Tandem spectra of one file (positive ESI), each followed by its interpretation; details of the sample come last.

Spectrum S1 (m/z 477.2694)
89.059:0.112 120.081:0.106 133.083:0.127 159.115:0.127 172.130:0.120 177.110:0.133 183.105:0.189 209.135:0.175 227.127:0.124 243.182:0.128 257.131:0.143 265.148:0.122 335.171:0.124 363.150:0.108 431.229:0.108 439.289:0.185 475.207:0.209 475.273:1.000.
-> Neutral losses: C2H6O to 431.229. By mass alone: 120.081 C8H10N+, 89.059 C4H9O2+. No confident formula. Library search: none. tR 4.3 min.

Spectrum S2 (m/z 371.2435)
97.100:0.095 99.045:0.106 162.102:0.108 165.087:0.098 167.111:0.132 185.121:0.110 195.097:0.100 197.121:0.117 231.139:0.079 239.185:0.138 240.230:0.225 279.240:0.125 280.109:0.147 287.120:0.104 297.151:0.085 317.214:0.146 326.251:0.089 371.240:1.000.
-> Neutral losses: 3 H2O to 317.214. By mass alone: 99.045 C5H7O2+, 97.100 C7H13+. No confident formula. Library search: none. tR 4.6 min.

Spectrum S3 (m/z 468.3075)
133.104:0.092 151.076:0.076 [C9H11O2+] 157.107:0.076 161.099:0.100 184.075:1.000 [C12H10NO+] 220.119:0.067 223.137:0.063 242.137:0.092 [C12H20NO4+] 267.094:0.086 269.269:0.071 277.186:0.090 285.244:0.081 373.092:0.065 377.285:0.068 433.270:0.073 [C22H42O6P+ loss of H2O + NH3] 466.260:0.073 466.289:0.064 468.309:0.485 [C22H47NO7P+ (precursor)].
-> Best ion formula, uncertain: C22H47NO7P+. Class: Glycerophospholipids. Confidence 0.90. tR 5.2 min.

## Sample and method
Organism or sample type: Homo sapiens
Instrument: maXis
Preparation in this study: Skin swabs from face locations; LC-MS/MS on a maXis QTOF instrument.
Treatment: Colgate facial cleanser
Time: day 1, 8 hours after first use
Material: facial skin swab
Dataset: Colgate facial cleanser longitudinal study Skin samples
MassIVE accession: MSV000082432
